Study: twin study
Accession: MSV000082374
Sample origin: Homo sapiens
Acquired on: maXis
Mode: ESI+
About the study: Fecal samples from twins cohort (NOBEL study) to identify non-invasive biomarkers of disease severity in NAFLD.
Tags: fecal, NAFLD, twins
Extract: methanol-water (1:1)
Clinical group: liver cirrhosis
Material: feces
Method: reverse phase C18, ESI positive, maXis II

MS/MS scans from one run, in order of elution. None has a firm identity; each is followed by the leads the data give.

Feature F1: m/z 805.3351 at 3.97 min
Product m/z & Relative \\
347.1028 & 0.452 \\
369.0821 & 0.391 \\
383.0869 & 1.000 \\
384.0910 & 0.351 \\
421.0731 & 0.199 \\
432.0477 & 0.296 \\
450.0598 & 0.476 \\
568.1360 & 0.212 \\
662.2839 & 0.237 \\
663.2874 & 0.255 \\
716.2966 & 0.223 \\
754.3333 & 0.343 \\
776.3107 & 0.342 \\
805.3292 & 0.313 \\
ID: No annotation.

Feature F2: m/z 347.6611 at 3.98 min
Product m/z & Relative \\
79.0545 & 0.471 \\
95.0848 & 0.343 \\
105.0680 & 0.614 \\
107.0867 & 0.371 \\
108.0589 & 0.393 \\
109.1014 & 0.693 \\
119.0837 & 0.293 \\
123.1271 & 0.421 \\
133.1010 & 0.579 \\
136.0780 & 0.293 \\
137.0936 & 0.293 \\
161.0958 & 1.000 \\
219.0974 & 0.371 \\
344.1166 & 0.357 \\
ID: By mass alone: 133.1010 C10H13+, 109.1014 C8H13+, 95.0848 C7H11+, 79.0545 C6H7+.

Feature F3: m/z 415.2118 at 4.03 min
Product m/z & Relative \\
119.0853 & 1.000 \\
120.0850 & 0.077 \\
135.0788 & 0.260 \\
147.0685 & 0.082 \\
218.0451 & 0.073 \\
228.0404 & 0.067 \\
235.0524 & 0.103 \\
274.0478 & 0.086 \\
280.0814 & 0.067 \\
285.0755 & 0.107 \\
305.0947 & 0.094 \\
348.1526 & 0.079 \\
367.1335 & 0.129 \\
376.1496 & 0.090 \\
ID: Likely formula C24H30O6 ([M+H]+, ion C24H31O6+).
Peak assignments: 119.0853 = C9H11+; 285.0755 = C16H13O5+ (C8H18O lost)

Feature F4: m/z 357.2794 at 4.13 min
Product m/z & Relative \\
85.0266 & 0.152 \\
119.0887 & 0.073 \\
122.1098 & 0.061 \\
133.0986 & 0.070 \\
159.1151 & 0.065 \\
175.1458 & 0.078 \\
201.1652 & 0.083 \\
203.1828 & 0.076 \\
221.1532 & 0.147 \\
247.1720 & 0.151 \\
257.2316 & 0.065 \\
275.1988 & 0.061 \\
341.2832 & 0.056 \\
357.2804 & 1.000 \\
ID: Ion formula probably C24H37O2+. May be an in-source fragment.

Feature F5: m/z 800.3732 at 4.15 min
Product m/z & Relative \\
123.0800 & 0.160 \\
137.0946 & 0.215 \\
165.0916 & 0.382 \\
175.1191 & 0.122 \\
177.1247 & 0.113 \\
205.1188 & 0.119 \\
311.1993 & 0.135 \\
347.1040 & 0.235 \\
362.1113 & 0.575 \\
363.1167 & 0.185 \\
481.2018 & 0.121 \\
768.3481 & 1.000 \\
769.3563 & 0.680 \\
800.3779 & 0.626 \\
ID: Ion formula probably C44H54N3O11+. A better scan would help confirm this.
Possible structures for C44H53N3O11 [M+H]+ (probability): COC1C=COC2(C)COc3c(C)c(O)c4c(O)c(c5c(nc6cc(C)ccn65)c4c3C2=O)NC(=O)C(C)=CC=CC(C)C(O)C(C)C(O)C(C)C(OC(C)=O)C1C: 14%; something else: 86%
Peak assignments: 123.0800 = C8H11O+; 137.0946 = C7H11N3+•; 165.0916 = C10H13O2+; 205.1188 = C8H17N2O4+; 311.1993 = C21H27O2+; 347.1040 = C20H15N2O4+; 362.1113 = C20H16N3O4+; 481.2018 = C31H29O5+; 768.3481 = C43H50N3O10+ (CH4O lost); 769.3563 = C43H51N3O10+•; 800.3779 = C44H54N3O11+ (precursor)

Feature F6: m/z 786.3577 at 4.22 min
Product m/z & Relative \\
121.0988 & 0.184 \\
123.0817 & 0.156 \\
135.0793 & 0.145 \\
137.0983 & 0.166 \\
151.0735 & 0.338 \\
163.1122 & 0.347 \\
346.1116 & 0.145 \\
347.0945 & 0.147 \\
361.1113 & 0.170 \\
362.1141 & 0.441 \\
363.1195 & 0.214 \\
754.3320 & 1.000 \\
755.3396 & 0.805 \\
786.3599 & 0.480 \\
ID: [M+H]+ of C43H51N3O11; best candidate, uncertain: Rifaximin, COC1C=COC2(C)Oc3c(C)c(O)c4c(O)c(c5c(nc6cc(C)ccn65)c4c3C2=O)NC(=O)C(C)=CC=CC(C)C(O)C(C)C(O)C(C)C(OC(C)=O)C1C.
Possible structures for C43H51N3O11 [M+H]+ (probability): Rifaximin, COC1C=COC2(C)Oc3c(C)c(O)c4c(O)c(c5c(nc6cc(C)ccn65)c4c3C2=O)NC(=O)C(C)=CC=CC(C)C(O)C(C)C(O)C(C)C(OC(C)=O)C1C: 61%; COC1C=COC2(C)Oc3c(C)c(O)c4c(c3C2=O)C(N)=C(Nc2ccccc2)C(=NC(=O)C(C)=CC=CC(C)C(O)C(C)C(O)C(C)C(OC(C)=O)C1C)C4=O: 10%; COC(=O)C1C(C)C(OC)C=COC2(C)Oc3c(C)c(O)c4c(O)c(c5c(nc6cc(C)ccn65)c4c3C2=O)NC(=O)C(C)=CC=CC(C)C(O)C(C)C(O)C1C: 3%; something else: 26%
Peak assignments: 135.0793 = C7H9N3+•; 151.0735 = C7H9N3O+•; 163.1122 = C11H15O+; 346.1116 = C14H20NO9+; 362.1141 = C20H16N3O4+; 754.3320 = C42H48N3O10+ (CH4O lost); 755.3396 = C42H49N3O10+•; 786.3599 = C43H52N3O11+ (precursor)

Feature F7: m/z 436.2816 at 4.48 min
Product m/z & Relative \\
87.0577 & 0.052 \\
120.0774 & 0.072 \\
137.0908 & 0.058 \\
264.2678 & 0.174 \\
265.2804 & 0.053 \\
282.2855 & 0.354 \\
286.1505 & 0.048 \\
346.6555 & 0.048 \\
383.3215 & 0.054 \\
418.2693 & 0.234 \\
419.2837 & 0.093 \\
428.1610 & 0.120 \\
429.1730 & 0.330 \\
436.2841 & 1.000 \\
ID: Ion formula probably C21H43NO6P+. A better scan would help confirm this.

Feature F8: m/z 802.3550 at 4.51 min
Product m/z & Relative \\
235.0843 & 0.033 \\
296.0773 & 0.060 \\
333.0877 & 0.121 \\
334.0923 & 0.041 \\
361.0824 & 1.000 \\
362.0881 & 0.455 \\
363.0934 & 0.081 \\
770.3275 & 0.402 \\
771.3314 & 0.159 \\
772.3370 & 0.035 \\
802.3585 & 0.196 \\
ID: Ion formula probably C43H52N3O12+.
Peak assignments: 296.0773 = C13H14NO7+; 333.0877 = C19H13N2O4+; 361.0824 = C20H13N2O5+; 770.3275 = C42H48N3O11+ (CH4O lost); 802.3585 = C43H52N3O12+ (precursor)

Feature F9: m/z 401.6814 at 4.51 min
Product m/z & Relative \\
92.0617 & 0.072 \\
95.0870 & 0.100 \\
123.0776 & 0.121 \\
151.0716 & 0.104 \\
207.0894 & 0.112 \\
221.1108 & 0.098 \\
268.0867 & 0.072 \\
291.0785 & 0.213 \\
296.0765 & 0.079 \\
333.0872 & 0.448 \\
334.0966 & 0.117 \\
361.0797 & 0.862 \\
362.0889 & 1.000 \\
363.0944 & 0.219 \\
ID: No confident match or formula.

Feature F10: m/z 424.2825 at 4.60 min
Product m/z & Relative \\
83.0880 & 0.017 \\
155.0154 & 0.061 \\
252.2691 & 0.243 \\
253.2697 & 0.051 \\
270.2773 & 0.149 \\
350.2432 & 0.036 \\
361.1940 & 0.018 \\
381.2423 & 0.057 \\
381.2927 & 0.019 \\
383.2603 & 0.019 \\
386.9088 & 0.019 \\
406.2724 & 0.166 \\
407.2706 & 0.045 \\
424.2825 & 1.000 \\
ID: A weak lead: LPE O-15:1, C20H42NO6P, [M+H]+. A better scan would help confirm this.
Peak assignments: 252.2691 = C17H34N+ (C3H9O6P lost); 350.2432 = C17H37NO4P+ (C3H6O2 lost); 406.2724 = C20H41NO5P+ (H2O lost); 424.2825 = C20H43NO6P+ (precursor)

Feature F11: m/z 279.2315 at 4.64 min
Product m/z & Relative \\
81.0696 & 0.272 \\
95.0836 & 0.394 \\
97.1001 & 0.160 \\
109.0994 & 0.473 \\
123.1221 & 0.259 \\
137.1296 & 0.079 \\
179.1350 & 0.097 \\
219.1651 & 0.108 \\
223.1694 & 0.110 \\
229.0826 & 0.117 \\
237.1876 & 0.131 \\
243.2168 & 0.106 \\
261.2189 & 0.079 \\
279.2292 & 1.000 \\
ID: Losses from the precursor: C4H8 to 223.1694. By mass alone: 81.0696 C6H9+.

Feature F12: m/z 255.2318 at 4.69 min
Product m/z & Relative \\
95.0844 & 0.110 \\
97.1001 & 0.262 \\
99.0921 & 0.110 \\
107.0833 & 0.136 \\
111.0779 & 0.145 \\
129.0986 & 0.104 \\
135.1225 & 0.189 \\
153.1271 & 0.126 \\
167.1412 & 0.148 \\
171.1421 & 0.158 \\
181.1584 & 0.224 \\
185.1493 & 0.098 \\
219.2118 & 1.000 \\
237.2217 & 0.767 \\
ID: The ion is C16H31O2+.

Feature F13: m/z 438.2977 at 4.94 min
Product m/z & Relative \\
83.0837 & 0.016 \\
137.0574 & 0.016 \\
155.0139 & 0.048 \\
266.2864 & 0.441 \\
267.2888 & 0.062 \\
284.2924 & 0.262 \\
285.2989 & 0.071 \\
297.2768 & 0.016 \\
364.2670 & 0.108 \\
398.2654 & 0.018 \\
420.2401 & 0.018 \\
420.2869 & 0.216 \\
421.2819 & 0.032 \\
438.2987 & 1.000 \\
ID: The ion is C21H45NO6P+. A better scan would help confirm this.

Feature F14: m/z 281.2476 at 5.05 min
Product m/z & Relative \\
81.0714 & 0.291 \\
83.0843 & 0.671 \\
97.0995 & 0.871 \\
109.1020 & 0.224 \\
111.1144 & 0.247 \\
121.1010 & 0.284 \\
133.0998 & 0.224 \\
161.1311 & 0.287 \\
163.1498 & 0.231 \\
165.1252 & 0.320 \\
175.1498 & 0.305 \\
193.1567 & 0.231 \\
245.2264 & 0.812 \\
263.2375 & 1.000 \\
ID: The ion is C18H33O2+. A better scan would help confirm this. Much of the strong signal is not assigned to this ion.

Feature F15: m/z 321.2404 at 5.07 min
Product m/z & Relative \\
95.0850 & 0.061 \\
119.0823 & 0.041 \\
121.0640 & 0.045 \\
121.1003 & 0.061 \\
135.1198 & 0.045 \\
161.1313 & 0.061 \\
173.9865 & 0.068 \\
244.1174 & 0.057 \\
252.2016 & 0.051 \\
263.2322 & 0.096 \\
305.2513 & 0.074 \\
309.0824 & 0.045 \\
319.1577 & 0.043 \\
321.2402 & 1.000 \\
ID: Ion formula probably C18H34NaO3+. A better scan would help confirm this.
